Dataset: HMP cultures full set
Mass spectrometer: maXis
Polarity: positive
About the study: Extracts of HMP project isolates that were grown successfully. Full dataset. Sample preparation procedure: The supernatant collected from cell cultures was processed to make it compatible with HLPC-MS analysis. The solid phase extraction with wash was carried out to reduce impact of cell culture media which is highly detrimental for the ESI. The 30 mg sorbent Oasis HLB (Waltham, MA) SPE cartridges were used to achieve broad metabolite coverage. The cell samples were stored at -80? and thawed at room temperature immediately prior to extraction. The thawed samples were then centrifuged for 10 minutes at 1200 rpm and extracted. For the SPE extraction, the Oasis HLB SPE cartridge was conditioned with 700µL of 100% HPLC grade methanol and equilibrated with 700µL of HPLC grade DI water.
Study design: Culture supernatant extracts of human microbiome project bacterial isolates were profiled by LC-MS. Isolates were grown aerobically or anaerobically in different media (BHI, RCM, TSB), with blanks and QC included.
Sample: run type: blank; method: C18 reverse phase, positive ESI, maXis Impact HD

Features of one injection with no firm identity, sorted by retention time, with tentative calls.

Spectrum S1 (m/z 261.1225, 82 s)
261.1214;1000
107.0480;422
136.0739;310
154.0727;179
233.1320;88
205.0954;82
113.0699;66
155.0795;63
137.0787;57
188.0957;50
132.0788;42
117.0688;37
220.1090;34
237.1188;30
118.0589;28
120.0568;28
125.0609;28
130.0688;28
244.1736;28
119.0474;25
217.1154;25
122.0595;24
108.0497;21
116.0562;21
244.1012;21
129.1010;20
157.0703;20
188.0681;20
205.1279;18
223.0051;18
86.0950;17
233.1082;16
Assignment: Likely cyclo(tyrosyl-prolyl), O=C1NC(Cc2ccc(O)cc2)C(=O)N2CCCC12 or a close isomer (C14H16N2O3, [M+H]+). A better scan would help confirm this.
Peak formulas, by exact mass: 86.0950 C5H12N+ (C9H5NO3 lost) | 107.0480 C7H7O+ (C7H10N2O2 lost) | 113.0699 C5H9N2O+ (C9H8O2 lost) | 117.0688 C9H9+ (C5H8N2O3 lost) | 122.0595 C7H8NO+ (C7H9NO2 lost) | 129.1010 C6H13N2O+ (C8H4O2 lost) | 154.0727 C7H10N2O2+• | 205.0954 C11H13N2O2+ (C3H4O lost) | 261.1214 C14H17N2O3+ (precursor)
Ranked candidates for C14H16N2O3 [M+H]+: cyclo(tyrosyl-prolyl), O=C1NC(Cc2ccc(O)cc2)C(=O)N2CCCC12, p=0.85 | none of these, p=0.15

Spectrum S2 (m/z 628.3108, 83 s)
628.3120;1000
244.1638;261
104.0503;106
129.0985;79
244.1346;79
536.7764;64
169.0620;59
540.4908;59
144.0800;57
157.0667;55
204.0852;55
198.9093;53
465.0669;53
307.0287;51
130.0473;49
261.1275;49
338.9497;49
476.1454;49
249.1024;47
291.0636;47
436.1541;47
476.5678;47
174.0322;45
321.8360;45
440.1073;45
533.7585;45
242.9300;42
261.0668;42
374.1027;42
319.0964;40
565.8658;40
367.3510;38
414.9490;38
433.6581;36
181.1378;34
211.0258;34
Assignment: Likely formula C27H45N7O8S ([M+H]+, ion C27H46N7O8S+). Class: Polypeptides. A better scan would help confirm this.
Peak formulas, by exact mass: 104.0503 C7H6N+ | 144.0800 C10H10N+ | 204.0852 C8H14NO5+ | 244.1638 C11H22N3O3+ | 440.1073 C16H20N6O7S+• | 628.3120 C27H46N7O8S+ (precursor)
Ranked candidates for C27H45N7O8S [M+H]+: CSCCC(NC(=O)C(C)NC(=O)C1CCC(=O)N1)C(=O)NC(C)C(=O)N1CCCC1C(=O)NC(CCCCN)C(=O)O (in silico), p=0.16 | none of these, p=0.84

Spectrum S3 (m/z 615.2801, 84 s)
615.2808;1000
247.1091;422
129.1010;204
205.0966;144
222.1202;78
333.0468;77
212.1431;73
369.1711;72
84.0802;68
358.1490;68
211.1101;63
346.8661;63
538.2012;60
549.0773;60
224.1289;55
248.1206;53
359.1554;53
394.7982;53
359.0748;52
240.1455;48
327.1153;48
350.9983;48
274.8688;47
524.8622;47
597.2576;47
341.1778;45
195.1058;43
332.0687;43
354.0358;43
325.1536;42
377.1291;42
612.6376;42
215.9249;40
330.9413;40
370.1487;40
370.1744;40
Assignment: Likely formula C26H42N6O9S ([M+H]+, ion C26H43N6O9S+). A better scan would help confirm this.
Peak formulas, by exact mass: 84.0802 C5H10N+ | 129.1010 C6H13N2O+ | 195.1058 C8H19O3S+ | 205.0966 C11H13N2O2+ | 212.1431 C15H18N+ | 224.1289 C12H18NO3+ | 240.1455 C10H18N5O2+ | 248.1206 C13H18N3S+ | 350.9983 C7H7N6O9S+ | 359.0748 C11H15N6O6S+ | 370.1487 C17H24NO8+ | 615.2808 C26H43N6O9S+ (precursor)

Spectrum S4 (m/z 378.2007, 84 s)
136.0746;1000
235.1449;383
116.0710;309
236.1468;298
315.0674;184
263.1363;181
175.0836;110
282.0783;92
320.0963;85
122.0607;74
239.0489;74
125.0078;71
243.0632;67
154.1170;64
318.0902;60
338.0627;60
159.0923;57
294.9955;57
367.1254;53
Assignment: Best ion formula, uncertain: C19H28N3O5+.
Peak formulas, by exact mass: 116.0710 C5H10NO2+ | 122.0607 C7H8NO+ | 136.0746 C8H10NO+ | 159.0923 C10H11N2+ | 235.1449 C13H19N2O2+ (C6H9NO3 lost) | 236.1468 C10H22NO5+ (C9H6N2 lost) | 263.1363 C14H19N2O3+ (C5H9NO2 lost)
Ranked candidates for C19H27N3O5 [M+H]+: Val-Tyr-Pro, CC(C)C(N)C(=O)NC(Cc1ccc(O)cc1)C(=O)N1CCCC1C(=O)O, p=0.34 | Tyr-Val-Pro, CC(C)C(NC(=O)C(N)Cc1ccc(O)cc1)C(=O)N1CCCC1C(=O)O, p=0.10 | none of these, p=0.56

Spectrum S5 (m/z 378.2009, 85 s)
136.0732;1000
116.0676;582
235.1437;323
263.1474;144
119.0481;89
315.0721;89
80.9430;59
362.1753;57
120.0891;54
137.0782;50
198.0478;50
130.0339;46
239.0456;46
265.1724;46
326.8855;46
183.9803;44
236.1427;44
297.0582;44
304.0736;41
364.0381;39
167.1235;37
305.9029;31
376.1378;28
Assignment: Likely formula C19H27N3O5 ([M+H]+, ion C19H28N3O5+). A better scan would help confirm this.
Peak formulas, by exact mass: 119.0481 C8H7O+ | 235.1437 C13H19N2O2+ (C6H9NO3 lost) | 236.1427 C17H18N+ (C2H10N2O5 lost)
Ranked candidates for C19H27N3O5 [M+H]+: Val-Tyr-Pro, CC(C)C(N)C(=O)NC(Cc1ccc(O)cc1)C(=O)N1CCCC1C(=O)O, p=0.23 | Tyr-Val-Pro, CC(C)C(NC(=O)C(N)Cc1ccc(O)cc1)C(=O)N1CCCC1C(=O)O, p=0.19 | none of these, p=0.58

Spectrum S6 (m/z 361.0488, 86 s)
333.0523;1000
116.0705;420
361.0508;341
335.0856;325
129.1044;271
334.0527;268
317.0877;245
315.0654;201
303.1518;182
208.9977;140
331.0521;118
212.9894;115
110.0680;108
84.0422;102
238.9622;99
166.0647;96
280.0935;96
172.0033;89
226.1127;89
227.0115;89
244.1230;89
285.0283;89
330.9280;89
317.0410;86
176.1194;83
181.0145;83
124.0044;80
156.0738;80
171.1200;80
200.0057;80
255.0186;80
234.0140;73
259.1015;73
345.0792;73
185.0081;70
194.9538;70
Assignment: Precursor loses CO to 333.0523. By mass alone: 116.0705 C5H10NO2+. No confident formula. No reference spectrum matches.

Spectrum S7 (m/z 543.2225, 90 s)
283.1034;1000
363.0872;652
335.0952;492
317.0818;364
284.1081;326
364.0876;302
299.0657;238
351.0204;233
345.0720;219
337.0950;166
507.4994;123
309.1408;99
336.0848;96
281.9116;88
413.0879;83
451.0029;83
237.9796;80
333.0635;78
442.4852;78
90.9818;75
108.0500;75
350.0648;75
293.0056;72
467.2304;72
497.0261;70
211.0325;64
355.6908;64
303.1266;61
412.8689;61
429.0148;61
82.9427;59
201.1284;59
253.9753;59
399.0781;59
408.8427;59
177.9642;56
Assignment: The ion is C28H32N4NaO6+. A better scan would help confirm this.
Peak formulas, by exact mass: 211.0325 C6H8N2NaO5+ | 303.1266 C9H20N4NaO6+ | 309.1408 C13H22N2NaO5+ | 317.0818 C20H13O4+ | 337.0950 C20H14N2NaO2+ | 345.0720 C19H14NaO5+ (C9H18N4O lost) | 363.0872 C21H15O6+ (C7H17N4Na lost)

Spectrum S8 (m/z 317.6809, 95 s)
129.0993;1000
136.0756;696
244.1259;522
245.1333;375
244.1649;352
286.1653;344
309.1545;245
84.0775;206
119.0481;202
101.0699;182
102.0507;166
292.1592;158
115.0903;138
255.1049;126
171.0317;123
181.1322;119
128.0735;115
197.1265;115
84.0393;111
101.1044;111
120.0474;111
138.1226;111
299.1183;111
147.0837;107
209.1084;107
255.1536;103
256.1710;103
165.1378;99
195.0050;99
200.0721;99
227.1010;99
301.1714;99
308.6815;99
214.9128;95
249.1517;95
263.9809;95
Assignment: By mass alone: 101.0699 C4H9N2O+. No confident formula. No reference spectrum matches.

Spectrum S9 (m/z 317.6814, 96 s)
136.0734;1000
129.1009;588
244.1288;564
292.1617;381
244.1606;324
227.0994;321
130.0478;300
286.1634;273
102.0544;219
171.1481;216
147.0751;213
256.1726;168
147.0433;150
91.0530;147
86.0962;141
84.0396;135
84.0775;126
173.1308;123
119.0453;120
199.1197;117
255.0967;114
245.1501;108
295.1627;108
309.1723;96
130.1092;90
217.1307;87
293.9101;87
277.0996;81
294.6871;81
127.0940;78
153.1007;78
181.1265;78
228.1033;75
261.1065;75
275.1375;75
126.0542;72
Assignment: By mass alone: 102.0544 C4H8NO2+, 86.0962 C5H12N+. No confident formula. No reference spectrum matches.

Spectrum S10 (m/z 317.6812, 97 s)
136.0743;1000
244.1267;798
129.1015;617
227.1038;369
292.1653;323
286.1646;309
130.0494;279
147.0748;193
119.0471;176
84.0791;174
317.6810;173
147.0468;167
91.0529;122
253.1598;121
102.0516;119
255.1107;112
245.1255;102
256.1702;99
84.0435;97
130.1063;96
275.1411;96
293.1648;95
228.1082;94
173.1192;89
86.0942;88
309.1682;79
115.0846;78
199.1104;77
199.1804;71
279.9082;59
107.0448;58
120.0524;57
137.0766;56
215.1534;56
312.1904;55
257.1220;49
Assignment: No confident formula. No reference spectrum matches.

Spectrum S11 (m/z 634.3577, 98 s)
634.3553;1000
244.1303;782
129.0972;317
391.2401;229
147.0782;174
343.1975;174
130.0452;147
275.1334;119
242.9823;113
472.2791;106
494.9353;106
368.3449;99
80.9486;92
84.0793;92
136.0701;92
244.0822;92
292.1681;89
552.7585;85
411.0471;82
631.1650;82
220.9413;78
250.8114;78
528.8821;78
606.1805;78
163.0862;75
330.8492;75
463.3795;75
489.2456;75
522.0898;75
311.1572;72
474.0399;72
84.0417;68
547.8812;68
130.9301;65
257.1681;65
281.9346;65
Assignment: Likely formula C30H47N7O8 ([M+H]+, ion C30H48N7O8+). A better scan would help confirm this.
Peak formulas, by exact mass: 84.0793 C5H10N+ | 147.0782 C8H9N3+• | 163.0862 C9H11N2O+ | 275.1334 C10H19N4O5+ | 292.1681 C20H22NO+ | 343.1975 C15H27N4O5+ | 391.2401 C18H35N2O7+ | 634.3553 C30H48N7O8+ (precursor)
Ranked candidates for C30H47N7O8 [M+H]+: CC(C)C(NC(=O)C(CCCCN)NC(=O)C(N)Cc1ccc(O)cc1)C(=O)N1CCCC1C(=O)NC(CCC(N)=O)C(=O)O (in silico), p=0.19 | CC(C)C(NC(=O)C(Cc1ccc(O)cc1)NC(=O)C(N)CCCCN)C(=O)N1CCCC1C(=O)NC(CCC(N)=O)C(=O)O (in silico), p=0.03 | none of these, p=0.78

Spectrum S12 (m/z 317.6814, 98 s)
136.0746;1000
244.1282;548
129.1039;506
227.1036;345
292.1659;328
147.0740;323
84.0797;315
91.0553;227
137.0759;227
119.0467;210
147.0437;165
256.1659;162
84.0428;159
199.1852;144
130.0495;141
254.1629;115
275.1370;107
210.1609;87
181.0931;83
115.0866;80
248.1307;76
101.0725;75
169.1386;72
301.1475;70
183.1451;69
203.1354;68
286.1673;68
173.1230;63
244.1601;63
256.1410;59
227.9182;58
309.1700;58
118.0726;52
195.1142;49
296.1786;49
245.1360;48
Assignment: By mass alone: 115.0866 C5H11N2O+, 84.0797 C5H10N+. Possible markers: 84.0797 (lysine or pipecolate immonium). No confident formula. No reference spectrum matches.

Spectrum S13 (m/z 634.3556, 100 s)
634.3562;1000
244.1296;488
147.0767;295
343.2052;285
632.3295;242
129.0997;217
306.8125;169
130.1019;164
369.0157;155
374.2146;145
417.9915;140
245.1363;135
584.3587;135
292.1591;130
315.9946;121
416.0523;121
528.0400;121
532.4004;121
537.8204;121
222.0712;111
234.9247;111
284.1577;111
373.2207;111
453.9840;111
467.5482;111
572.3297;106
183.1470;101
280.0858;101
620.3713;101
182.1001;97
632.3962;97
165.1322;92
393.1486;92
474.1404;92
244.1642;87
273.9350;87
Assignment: Likely formula C30H47N7O8 ([M+H]+, ion C30H48N7O8+). A better scan would help confirm this.
Peak formulas, by exact mass: 147.0767 C5H11N2O3+ | 244.1642 C11H22N3O3+ | 292.1591 C10H22N5O5+ | 393.1486 C16H21N6O6+ | 572.3297 C29H44N6O6+• | 634.3562 C30H48N7O8+ (precursor)
Ranked candidates for C30H47N7O8 [M+H]+: CC(C)C(NC(=O)C(CCCCN)NC(=O)C(N)Cc1ccc(O)cc1)C(=O)N1CCCC1C(=O)NC(CCC(N)=O)C(=O)O (in silico), p=0.11 | CC(C)C(NC(=O)C(Cc1ccc(O)cc1)NC(=O)C(N)CCCCN)C(=O)N1CCCC1C(=O)NC(CCC(N)=O)C(=O)O (in silico), p=0.03 | none of these, p=0.86

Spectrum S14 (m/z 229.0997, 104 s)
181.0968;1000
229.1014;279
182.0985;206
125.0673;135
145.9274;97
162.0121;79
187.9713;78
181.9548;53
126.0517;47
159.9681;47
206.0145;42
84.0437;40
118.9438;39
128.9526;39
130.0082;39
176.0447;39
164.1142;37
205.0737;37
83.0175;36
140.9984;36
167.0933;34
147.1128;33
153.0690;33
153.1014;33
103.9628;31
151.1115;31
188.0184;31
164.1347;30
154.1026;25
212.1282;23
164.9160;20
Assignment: [M+H]+ of C10H16N2O2S; a weak lead is cyclo(methionylpropyl), CSCCC1NC(=O)C2CCCN2C1=O or something close to it. A better scan would help confirm this.
Peak formulas, by exact mass: 84.0437 C4H6NO+ (C6H11NOS lost) | 181.0968 C9H13N2O2+ (CH4S lost) | 229.1014 C10H17N2O2S+ (precursor)
Ranked candidates for C10H16N2O2S [M+H]+: cyclo(methionylpropyl), CSCCC1NC(=O)C2CCCN2C1=O, p=0.55 | none of these, p=0.45

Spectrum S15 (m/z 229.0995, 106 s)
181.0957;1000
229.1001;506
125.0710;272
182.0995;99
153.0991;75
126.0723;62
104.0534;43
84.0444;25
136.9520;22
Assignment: [M+H]+ of C10H16N2O2S; a weak lead is cyclo(methionylpropyl), CSCCC1NC(=O)C2CCCN2C1=O or something close to it.
Peak formulas, by exact mass: 104.0534 C4H10NS+ (C6H7NO2 lost) | 125.0710 C6H9N2O+ (C4H8OS lost) | 181.0957 C9H13N2O2+ (CH4S lost) | 229.1001 C10H17N2O2S+ (precursor)
Ranked candidates for C10H16N2O2S [M+H]+: cyclo(methionylpropyl), CSCCC1NC(=O)C2CCCN2C1=O, p=0.59 | none of these, p=0.41
